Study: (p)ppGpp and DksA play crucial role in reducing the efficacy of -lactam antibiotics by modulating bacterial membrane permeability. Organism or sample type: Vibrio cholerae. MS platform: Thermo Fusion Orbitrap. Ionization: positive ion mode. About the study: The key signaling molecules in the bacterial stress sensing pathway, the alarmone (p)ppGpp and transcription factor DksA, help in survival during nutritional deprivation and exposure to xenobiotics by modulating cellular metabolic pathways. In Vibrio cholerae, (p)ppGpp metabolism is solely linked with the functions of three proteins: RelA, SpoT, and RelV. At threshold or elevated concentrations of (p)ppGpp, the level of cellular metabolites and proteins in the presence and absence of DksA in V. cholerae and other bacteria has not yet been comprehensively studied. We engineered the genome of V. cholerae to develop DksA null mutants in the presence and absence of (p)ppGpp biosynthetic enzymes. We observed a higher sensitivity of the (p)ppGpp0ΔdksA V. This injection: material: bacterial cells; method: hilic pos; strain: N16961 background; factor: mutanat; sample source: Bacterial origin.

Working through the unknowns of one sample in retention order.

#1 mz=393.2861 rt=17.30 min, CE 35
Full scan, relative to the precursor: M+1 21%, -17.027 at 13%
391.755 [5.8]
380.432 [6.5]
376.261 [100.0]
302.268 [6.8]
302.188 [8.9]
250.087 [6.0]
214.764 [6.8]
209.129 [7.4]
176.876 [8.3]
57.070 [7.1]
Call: [M+NH4]+ of C21H33N3O3; a weak lead is CC(C)(C)C(=O)Nc1cc(NC(=O)C(C)(C)C)cc(NC(=O)C(C)(C)C)c1 or something close to it. Class: Benzene and substituted derivatives. (p = 0.51).
Peak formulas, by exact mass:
- 57.070 = C4H9+
- 209.129 = C11H17N2O2+ (C10H20N2O lost)
- 376.261 = C21H34N3O3+ (NH3 lost)
Structure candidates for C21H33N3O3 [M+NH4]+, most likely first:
- 0.41 CC(C)(C)C(=O)Nc1cc(NC(=O)C(C)(C)C)cc(NC(=O)C(C)(C)C)c1
- 0.59 not listed

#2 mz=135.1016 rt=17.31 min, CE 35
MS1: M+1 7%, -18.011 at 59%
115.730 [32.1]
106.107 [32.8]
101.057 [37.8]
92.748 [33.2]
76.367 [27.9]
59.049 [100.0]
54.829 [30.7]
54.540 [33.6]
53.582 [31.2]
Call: Likely formula C6H14O3 ([M+H]+, ion C6H15O3+). Some main peaks are unassigned, so the spectrum may be mixed.

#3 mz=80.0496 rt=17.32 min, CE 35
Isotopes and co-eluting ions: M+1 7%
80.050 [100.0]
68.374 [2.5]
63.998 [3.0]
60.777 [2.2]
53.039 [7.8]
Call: Ion formula C5H6N+; adduct and structure open. (p = 0.99).
Peak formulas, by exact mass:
- 53.039 = C4H5+ (HCN lost)
- 80.050 = C5H6N+ (precursor)

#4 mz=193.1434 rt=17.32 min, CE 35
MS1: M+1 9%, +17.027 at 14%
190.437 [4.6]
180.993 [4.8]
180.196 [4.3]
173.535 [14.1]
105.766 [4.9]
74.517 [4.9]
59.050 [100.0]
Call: Ion formula C9H21O4+; adduct and structure open. (p = 0.97).
Peak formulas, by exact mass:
- 59.050 = C3H7O+ (C6H14O3 lost)

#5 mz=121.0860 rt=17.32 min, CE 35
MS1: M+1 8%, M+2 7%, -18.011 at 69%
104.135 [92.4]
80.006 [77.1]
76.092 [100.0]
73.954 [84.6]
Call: Ion formula probably C5H13O3+. Some main peaks are unassigned, so the spectrum may be mixed.

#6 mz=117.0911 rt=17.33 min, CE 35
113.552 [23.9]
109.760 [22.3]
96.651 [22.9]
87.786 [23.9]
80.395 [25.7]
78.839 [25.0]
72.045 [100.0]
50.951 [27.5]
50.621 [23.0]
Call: Ion formula C6H13O2+; adduct and structure open. This scan alone may not settle the call. Some main peaks are unassigned, so the spectrum may be mixed.

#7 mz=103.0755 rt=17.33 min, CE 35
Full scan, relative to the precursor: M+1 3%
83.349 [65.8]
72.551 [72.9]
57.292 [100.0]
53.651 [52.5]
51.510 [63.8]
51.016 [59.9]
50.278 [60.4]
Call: Ion formula probably C5H11O2+. May be an in-source fragment. Some main peaks are unassigned, so the spectrum may be mixed.

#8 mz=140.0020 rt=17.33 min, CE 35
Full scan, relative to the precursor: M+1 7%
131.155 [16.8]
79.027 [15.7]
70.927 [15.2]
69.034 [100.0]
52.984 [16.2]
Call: Unknown.

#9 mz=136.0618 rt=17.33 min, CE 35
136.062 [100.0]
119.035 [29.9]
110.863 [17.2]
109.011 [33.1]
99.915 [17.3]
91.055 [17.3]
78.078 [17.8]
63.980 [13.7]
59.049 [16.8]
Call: Ion formula probably C5H6N5+. The spectrum may be mixed.

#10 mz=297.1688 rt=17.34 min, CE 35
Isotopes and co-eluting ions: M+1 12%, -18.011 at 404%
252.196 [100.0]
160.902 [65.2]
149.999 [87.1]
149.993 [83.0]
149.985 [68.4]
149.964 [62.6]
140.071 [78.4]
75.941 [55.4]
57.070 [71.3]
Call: Ion formula C12H26KN4O2+; adduct and structure open. Another ion of the same compound would help confirm this. Some main peaks are unassigned, so the spectrum may be mixed.

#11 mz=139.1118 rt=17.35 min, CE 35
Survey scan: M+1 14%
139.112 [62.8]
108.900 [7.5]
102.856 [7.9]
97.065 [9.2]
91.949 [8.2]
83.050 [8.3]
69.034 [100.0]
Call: [M+H]+ of C9H14O; best candidate, uncertain: Isophorone, CC1=CC(=O)CC(C)(C)C1. (p = 0.51).
Peak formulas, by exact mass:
- 69.034 = C4H5O+ (C5H10 lost)
- 83.050 = C5H7O+ (C4H8 lost)
- 97.065 = C6H9O+ (C3H6 lost)
- 139.112 = C9H15O+ (precursor)
Structure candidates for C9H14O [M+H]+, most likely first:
- 0.51 Isophorone, CC1=CC(=O)CC(C)(C)C1
- 0.07 3,4,5-trimethylcyclohex-2-en-1-one, CC1=CC(=O)CC(C)C1C
- 0.05 4-ethyl-3,4-dimethylcyclopent-2-en-1-one, CCC1(C)CC(=O)C=C1C
- 0.03 5-ethyl-3-methylcyclohex-2-en-1-one, CCC1CC(=O)C=C(C)C1
- 0.34 not listed

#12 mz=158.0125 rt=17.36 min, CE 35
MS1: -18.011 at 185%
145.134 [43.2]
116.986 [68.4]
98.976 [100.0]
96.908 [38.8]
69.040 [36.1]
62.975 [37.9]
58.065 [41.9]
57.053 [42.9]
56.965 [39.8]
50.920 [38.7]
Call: Likely inorganic or metal-containing ion. (p = 0.65)

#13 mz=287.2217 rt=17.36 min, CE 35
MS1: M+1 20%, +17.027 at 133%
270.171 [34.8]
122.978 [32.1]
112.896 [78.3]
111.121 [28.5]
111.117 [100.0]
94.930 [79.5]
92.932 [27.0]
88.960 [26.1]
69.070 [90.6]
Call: Likely 2,2,4-Trimethyl-1,3-pentadienol diisobutyrate, CC(C)C(=O)OCC(C)(C)C(OC(=O)C(C)C)C(C)C (C16H30O4, [M+H]+). Some main peaks are unassigned, so the spectrum may be mixed.

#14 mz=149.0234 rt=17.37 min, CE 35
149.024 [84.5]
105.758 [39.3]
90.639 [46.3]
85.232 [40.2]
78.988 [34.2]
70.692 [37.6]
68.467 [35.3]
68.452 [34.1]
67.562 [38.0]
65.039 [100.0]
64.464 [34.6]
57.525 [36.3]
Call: Ion formula C8H5O3+; adduct and structure open. This scan alone may not settle the call. Some main peaks are unassigned, so the spectrum may be mixed.

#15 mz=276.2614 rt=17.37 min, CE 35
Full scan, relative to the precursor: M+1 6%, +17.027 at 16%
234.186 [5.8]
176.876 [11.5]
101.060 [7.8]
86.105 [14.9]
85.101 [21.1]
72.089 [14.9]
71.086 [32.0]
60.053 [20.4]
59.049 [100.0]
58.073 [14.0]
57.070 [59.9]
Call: Likely formula C16H34O3 ([M+H]+, ion C16H35O3+). The selected precursor is its M+1 isotope peak. (p = 0.91)

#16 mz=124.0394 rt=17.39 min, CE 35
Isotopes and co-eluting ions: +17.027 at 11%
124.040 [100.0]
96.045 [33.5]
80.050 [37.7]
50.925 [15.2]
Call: Likely formula C6H5NO2 ([M+H]+, ion C6H6NO2+). (p = 0.86).
Peak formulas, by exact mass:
- 80.050 = C5H6N+ (CO2 lost)
- 96.045 = C5H6NO+ (CO lost)
- 124.040 = C6H6NO2+ (precursor)
Structure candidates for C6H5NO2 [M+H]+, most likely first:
- 0.48 nicotinic acid, O=C(O)c1cccnc1
- 0.25 Isonicotinic acid, O=C(O)c1ccncc1
- 0.06 3,3a-dihydrocyclopenta[d][1,3]oxazol-2-one, O=C1NC2C=CC=C2O1
- 0.21 not listed
